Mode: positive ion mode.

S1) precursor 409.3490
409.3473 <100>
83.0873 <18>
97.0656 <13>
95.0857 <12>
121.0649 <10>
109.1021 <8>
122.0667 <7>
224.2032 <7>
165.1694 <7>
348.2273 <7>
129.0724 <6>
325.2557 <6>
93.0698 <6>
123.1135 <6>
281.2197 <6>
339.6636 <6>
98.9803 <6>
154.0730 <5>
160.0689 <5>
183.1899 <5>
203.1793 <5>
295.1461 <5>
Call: By mass alone: 121.0649 C8H9O+, 95.0857 C7H11+, 93.0698 C7H9+. Eluted at 572 s.

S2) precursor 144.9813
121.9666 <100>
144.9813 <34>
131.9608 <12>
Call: Likely inorganic or metal-containing ion. Estimated probability 0.80. Eluted at 585 s.

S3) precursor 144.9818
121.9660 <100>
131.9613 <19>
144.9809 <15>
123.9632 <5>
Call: Likely inorganic or metal-containing ion. Estimated probability 0.80. Eluted at 573 s.

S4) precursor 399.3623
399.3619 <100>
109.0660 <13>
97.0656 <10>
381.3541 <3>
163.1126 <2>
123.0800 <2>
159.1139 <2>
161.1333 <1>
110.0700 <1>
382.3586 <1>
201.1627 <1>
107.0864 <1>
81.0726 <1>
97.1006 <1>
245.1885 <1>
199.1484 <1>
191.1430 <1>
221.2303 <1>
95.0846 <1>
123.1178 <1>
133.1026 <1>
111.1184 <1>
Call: Composition C28H47O+; not identified further. A better scan would help confirm this. Eluted at 578 s.

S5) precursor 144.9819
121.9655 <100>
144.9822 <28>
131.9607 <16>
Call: Likely inorganic or metal-containing ion. Estimated probability 0.80. Eluted at 584 s.

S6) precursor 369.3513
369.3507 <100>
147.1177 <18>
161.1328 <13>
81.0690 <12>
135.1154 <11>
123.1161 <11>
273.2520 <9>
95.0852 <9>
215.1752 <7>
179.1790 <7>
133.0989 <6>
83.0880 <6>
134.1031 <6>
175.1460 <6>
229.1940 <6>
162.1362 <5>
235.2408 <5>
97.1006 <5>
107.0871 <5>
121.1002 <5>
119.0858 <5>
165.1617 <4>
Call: [M+H-H2O]+ of C27H46O; a weak lead is Cholesterol, CC(C)CCCC(C)C1CCC2C3CC=C4CC(O)CCC4(C)C3CCC12C or something close to it. Eluted at 579 s.

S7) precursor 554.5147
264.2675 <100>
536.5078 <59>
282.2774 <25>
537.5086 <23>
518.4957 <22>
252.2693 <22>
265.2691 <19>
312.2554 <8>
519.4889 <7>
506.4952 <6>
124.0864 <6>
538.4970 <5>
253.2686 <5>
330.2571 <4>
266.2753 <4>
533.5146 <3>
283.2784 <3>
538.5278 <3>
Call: Composition C34H68NO4+; not identified further. A better scan would help confirm this. Eluted at 574 s.

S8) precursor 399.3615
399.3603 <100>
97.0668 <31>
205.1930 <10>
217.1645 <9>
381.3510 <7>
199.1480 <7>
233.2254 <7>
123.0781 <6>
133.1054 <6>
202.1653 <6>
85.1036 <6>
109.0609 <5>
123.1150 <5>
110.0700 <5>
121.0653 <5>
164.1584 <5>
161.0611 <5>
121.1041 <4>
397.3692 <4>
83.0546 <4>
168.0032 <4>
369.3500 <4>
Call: Fragments: 381.3510 C28H45+, 199.1480 C15H19+, 121.0653 C8H9O+. Best ion formula, uncertain: C28H47O+. Eluted at 576 s.

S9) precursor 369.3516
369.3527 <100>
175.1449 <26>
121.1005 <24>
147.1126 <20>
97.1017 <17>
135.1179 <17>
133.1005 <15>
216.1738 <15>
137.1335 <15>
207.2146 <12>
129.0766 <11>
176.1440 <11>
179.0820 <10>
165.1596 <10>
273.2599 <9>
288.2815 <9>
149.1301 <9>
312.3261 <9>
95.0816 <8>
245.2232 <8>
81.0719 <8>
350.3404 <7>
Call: Composition C27H45+; not identified further. A better scan would help confirm this. Eluted at 578 s.

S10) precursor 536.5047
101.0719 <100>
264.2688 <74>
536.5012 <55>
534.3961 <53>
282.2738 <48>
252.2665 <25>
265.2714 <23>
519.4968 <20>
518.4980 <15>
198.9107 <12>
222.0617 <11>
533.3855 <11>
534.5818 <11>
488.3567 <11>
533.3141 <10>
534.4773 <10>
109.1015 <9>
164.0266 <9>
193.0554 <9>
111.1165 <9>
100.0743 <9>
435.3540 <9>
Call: Composition C34H66NO3+; not identified further. A better scan would help confirm this. Some main peaks are unassigned, so the spectrum may be mixed. Eluted at 573 s.

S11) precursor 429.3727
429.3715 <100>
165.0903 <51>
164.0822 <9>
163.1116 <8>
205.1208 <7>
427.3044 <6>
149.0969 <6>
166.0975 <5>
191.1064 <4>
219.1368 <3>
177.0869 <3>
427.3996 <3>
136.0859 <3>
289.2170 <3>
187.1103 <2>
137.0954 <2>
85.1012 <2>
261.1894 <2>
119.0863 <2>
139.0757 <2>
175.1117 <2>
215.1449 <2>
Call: Ion C29H49O2+, likely [M+H]+ of C29H48O2; structure open. Estimated probability 0.72. Eluted at 582 s.
Candidates for C29H48O2 [M+H]+, with the chance of each: C=C(C)CCCC(C)CCCC(C)CCCC1(C)CCc2c(C)c(O)c(C)c(C)c2O1 (0.30); C=C(C)C(CCC(C)CCCC(C)C)CCC1(C)CCc2c(C)c(O)c(C)c(C)c2O1 (0.03); other (0.67)

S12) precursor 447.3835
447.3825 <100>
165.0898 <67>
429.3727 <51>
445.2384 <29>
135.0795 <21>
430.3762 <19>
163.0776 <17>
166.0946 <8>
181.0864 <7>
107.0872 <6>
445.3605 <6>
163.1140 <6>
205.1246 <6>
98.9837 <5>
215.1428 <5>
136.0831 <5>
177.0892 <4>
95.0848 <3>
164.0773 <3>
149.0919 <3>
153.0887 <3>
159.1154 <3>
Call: Composition C29H51O3+; not identified further. A better scan would help confirm this. Eluted at 573 s.

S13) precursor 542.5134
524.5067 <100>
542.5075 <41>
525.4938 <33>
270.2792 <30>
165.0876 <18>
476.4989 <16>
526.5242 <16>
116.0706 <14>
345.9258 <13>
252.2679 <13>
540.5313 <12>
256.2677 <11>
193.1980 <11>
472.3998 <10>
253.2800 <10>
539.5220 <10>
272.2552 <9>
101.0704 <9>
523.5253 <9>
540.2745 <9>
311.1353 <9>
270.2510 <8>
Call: Composition C33H68NO4+; not identified further. Eluted at 572 s.

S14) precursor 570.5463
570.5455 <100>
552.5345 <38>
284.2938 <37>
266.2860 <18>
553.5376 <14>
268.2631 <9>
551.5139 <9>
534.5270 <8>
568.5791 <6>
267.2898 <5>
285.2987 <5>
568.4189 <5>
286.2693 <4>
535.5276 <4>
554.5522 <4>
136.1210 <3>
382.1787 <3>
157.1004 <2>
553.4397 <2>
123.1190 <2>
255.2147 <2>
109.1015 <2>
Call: Tentatively the lipid Cer 35:0;O3 (C35H71NO4, [M+H]+). A better scan would help confirm this. Estimated probability 0.54. Eluted at 576 s.

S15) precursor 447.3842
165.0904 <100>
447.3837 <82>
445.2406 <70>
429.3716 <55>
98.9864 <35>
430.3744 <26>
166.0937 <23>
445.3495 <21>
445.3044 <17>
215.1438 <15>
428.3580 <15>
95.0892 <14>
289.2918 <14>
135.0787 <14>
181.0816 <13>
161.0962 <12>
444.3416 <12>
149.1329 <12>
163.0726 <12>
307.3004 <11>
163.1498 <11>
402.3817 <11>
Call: Composition C29H51O3+; not identified further. A better scan would help confirm this. Eluted at 571 s.

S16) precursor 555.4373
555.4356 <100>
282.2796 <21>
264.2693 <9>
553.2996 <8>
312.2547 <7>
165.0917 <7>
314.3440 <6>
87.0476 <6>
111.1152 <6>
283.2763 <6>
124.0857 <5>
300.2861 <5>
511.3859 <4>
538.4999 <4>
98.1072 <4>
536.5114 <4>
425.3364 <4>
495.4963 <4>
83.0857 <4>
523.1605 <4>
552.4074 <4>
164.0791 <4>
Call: By mass alone: 165.0917 C10H13O2+, 83.0857 C6H11+. Eluted at 577 s.

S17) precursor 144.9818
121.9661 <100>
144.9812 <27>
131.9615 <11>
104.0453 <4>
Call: Likely inorganic or metal-containing ion. Estimated probability 0.80. Eluted at 570 s.

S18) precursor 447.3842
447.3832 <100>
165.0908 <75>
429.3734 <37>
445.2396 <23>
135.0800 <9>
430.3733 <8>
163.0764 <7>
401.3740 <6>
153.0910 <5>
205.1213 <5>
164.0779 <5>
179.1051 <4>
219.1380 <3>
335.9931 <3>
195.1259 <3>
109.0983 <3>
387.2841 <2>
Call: Composition C29H51O3+; not identified further. A better scan would help confirm this. Estimated probability 0.93. Eluted at 574 s.
Candidates for C29H50O3 [M+H]+, with the chance of each: Tocopherylquinone, CC1=C(C)C(=O)C(CCC(C)(O)CCCC(C)CCCC(C)CCCC(C)C)=C(C)C1=O (0.27); Cc1c(O)c(C)c2c(c1CO)OC(C)(CCCC(C)CCCC(C)CCCC(C)C)CC2 (0.09); 13-hydroxy-alpha-tocopherol, Cc1c(C)c2c(c(C)c1O)CCC(C)(CCCC(C)CCCC(C)CCCC(C)CO)O2 (0.04); Cc1c(C)c2c(c(C)c1O)CCC(C)(CCCC(C)CC(O)CC(C)CCCC(C)C)O2 (0.03); Cc1c(C)c2c(c(C)c1O)CCC(C)(CCCC(C)CCCC(C)CCCC(C)(C)O)O2 (0.03); other (0.54)

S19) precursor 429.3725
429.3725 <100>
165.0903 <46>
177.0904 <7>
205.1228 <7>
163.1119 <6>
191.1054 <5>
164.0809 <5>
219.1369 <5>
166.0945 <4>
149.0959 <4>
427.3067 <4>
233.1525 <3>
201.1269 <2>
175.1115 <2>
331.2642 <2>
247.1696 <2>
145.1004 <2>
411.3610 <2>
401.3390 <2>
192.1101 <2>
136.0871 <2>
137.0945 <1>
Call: Ion C29H49O2+, likely [M+H]+ of C29H48O2; structure open. Likely class: Prenol lipids. Estimated probability 0.72. Eluted at 583 s.
Candidates for C29H48O2 [M+H]+, with the chance of each: C=C(C)CCCC(C)CCCC(C)CCCC1(C)CCc2c(C)c(O)c(C)c(C)c2O1 (0.30); C=C(C)C(CCC(C)CCCC(C)C)CCC1(C)CCc2c(C)c(O)c(C)c(C)c2O1 (0.03); other (0.67)

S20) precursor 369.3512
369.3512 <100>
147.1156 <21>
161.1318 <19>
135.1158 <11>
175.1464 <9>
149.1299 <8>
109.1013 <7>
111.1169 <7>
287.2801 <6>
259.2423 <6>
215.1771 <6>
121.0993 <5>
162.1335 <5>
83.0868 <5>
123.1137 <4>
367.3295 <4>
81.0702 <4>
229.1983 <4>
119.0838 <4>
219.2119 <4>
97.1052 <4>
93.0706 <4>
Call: Composition C27H45+; not identified further. A better scan would help confirm this. Eluted at 581 s.

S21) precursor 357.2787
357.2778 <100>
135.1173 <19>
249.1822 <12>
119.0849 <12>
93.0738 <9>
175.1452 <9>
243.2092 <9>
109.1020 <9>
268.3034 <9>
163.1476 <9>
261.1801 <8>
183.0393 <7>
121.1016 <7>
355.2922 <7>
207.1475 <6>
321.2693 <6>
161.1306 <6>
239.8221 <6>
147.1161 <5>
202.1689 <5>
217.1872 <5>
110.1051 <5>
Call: Best ion formula, uncertain: C24H37O2+. Eluted at 585 s.

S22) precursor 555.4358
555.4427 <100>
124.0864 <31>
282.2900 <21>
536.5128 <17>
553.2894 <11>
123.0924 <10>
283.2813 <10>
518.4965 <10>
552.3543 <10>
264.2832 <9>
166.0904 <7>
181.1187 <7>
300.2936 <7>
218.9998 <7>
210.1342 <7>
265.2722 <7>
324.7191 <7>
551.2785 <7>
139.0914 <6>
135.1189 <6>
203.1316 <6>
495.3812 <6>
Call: By mass alone: 124.0864 C6H10N3+. Eluted at 578 s.

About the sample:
Sample origin: Homo sapiens
MS platform: maXis impact HD
Sample: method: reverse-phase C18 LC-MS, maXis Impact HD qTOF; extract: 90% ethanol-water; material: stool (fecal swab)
Data set: American Gut Phase 1 - Metabolomics
Keywords: human, stool, fecal, metabolome
